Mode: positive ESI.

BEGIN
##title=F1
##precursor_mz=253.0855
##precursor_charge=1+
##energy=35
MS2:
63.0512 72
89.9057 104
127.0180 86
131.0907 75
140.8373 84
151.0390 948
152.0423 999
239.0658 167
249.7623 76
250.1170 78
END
Ion formula C16H13O3+; adduct and structure open. This scan alone may not settle the call. Some main peaks are unassigned, so the spectrum may be mixed. Retention 73.6 min.

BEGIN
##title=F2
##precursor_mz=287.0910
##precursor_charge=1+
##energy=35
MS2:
203.0338 999 (C11H7O4+ (C5H8O lost))
204.0374 144
287.0917 67 (C16H15O5+ (precursor))
END
[M+H]+ of C16H14O5; a weak lead is Pabulenol, C=C(C)C(O)COc1c2ccoc2cc2oc(=O)ccc12 or something close to it. Class: Coumarins and derivatives. Retention 75.5 min.
Possible structures for C16H14O5 [M+H]+ (probability): 30% Oxypeucedanin, CC1(C)OC1COc1c2ccoc2cc2oc(=O)ccc12 | 23% Pabulenol, C=C(C)C(O)COc1c2ccoc2cc2oc(=O)ccc12 | 47% none of these

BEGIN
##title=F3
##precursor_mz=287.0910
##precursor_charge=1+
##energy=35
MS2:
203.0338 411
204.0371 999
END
Ion formula C16H15O5+; adduct and structure open. This scan alone may not settle the call. Some main peaks are unassigned, so the spectrum may be mixed. Retention 75.8 min.

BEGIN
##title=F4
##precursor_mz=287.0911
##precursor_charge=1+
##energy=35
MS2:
202.0265 49
203.0341 999 (C11H7O4+ (C5H8O lost))
287.0919 136 (C16H15O5+ (precursor))
END
[M+H]+ of C16H14O5; a weak lead is Pabulenol, C=C(C)C(O)COc1c2ccoc2cc2oc(=O)ccc12 or something close to it. Class: Coumarins and derivatives. Retention 76.5 min.
Possible structures for C16H14O5 [M+H]+ (probability): 30% Oxypeucedanin, CC1(C)OC1COc1c2ccoc2cc2oc(=O)ccc12 | 23% Pabulenol, C=C(C)C(O)COc1c2ccoc2cc2oc(=O)ccc12 | 47% none of these

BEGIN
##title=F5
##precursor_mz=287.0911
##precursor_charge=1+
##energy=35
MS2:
202.0264 47
203.0340 999 (C11H7O4+ (C5H8O lost))
287.0918 113 (C16H15O5+ (precursor))
END
[M+H]+ of C16H14O5; a weak lead is Pabulenol, C=C(C)C(O)COc1c2ccoc2cc2oc(=O)ccc12 or something close to it. Class: Coumarins and derivatives. Retention 77.3 min.
Possible structures for C16H14O5 [M+H]+ (probability): 30% Oxypeucedanin, CC1(C)OC1COc1c2ccoc2cc2oc(=O)ccc12 | 23% Pabulenol, C=C(C)C(O)COc1c2ccoc2cc2oc(=O)ccc12 | 47% none of these

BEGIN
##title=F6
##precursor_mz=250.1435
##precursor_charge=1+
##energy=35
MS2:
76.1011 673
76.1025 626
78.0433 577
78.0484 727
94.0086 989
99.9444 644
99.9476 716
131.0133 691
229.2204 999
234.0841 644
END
Tentative composition C14H20NO3+. Some main peaks are unassigned, so the spectrum may be mixed. Retention 77.9 min.

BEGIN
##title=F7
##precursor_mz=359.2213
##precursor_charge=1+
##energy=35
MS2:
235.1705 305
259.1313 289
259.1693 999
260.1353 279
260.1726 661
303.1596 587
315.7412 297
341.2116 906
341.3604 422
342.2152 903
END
Ion formula C22H31O4+; adduct and structure open. Some main peaks are unassigned, so the spectrum may be mixed. Retention 78.8 min.

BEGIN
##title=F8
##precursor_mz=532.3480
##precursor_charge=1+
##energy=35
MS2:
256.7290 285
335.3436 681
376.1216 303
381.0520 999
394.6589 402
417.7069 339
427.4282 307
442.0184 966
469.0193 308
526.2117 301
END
Tentative composition C27H50NO9+. This scan alone may not settle the call. Some main peaks are unassigned, so the spectrum may be mixed. Retention 81.1 min.

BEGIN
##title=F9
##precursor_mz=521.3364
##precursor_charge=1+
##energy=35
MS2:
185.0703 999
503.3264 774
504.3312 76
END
Precursor loses H2O to 503.3264. Ranked ion formulas (unconfirmed): C25H50N2O7P+ 0.09. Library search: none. Retention 81.7 min.

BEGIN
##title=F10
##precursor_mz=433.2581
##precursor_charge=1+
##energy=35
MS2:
128.9907 90
148.1919 107
155.8935 116
198.2041 123
245.9587 85
251.2008 999 (C16H27O2+ (C9H10O4 lost))
329.7667 82
379.3253 100
381.0511 228
423.9178 138
END
Tentative composition C25H37O6+. Retention 82.8 min.

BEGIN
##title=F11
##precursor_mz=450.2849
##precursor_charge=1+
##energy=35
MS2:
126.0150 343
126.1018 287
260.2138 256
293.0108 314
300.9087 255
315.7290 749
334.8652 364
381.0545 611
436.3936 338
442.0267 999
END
Tentative composition C25H40NO6+. This ion alone may not settle the call. Some main peaks are unassigned, so the spectrum may be mixed. Retention 82.9 min.

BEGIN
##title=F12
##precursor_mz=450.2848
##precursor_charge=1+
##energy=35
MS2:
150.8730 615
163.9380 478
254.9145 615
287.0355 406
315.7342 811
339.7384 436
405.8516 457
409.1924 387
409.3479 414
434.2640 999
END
Tentative composition C25H40NO6+. This ion alone may not settle the call. Some main peaks are unassigned, so the spectrum may be mixed. Retention 84.0 min.

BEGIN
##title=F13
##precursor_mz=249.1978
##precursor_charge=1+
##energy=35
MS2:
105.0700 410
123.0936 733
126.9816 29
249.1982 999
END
Ranked ion formulas (unconfirmed): C13H30O2P+ 0.09. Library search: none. Retention 86.5 min.

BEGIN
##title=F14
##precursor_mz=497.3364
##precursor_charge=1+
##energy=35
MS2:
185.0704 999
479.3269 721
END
Precursor loses H2O to 479.3269. Ranked ion formulas (unconfirmed): C30H45N2O4+ 0.89. Top candidate: [M+H]+ of C30H44N2O4. Assuming C30H45N2O4+: fragments: 479.3269 C30H43N2O3+, 185.0704 C11H9N2O+. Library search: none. Retention 86.6 min.

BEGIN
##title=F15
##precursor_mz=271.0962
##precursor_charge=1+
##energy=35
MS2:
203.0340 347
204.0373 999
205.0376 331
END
Ion formula C16H15O4+; adduct and structure open. Some main peaks are unassigned, so the spectrum may be mixed. Retention 87.5 min.

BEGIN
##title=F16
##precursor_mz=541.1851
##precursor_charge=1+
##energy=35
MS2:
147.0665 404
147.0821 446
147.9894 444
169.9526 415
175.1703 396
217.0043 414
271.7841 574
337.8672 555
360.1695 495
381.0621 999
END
Tentative composition C32H29O8+. This ion alone may not settle the call. Some main peaks are unassigned, so the spectrum may be mixed. Retention 87.6 min.

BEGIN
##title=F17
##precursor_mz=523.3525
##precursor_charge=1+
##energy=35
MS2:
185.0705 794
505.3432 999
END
Precursor loses H2O to 505.3432. Ranked ion formulas (unconfirmed): C32H47N2O4+ 0.86. Assuming C32H47N2O4+: fragments: 505.3432 C32H45N2O3+, 185.0705 C11H9N2O+. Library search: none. Retention 89.8 min.

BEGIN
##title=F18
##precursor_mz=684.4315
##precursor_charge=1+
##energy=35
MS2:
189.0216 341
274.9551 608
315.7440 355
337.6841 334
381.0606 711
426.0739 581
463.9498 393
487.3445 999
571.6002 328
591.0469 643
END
Tentative composition C36H62NO11+. Some main peaks are unassigned, so the spectrum may be mixed. Retention 92.5 min.

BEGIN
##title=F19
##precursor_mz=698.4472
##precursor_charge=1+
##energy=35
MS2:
221.0135 90 (C3H9O11+)
334.8673 121
501.2053 64
501.3590 999 (C31H49O5+ (C6H15NO6 lost))
501.7028 67
502.2995 138 (C25H44NO9+ (C12H20O2 lost))
552.5265 217
553.6960 84
553.9482 76
650.0294 399
END
Tentative composition C37H64NO11+. Retention 94.5 min.

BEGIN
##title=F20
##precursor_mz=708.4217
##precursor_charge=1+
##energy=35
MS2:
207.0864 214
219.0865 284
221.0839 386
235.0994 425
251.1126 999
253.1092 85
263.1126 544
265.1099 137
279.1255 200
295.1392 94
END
Ranked ion formulas (unconfirmed): C40H58N3O8+ 0.09. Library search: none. Retention 101.9 min.

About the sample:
Listed for the study as a whole: Petroselinum crispum, blank sample
Mass spectrometer: LTQ-FT (Thermo Fisher Scientific)
Run details: tissue: shoot; treatment: greenhouse grown, 15N labeled; organism: Petroselinum crispum; cultivar: Paramount
Title: LC-MS analysis of parsley
Accession: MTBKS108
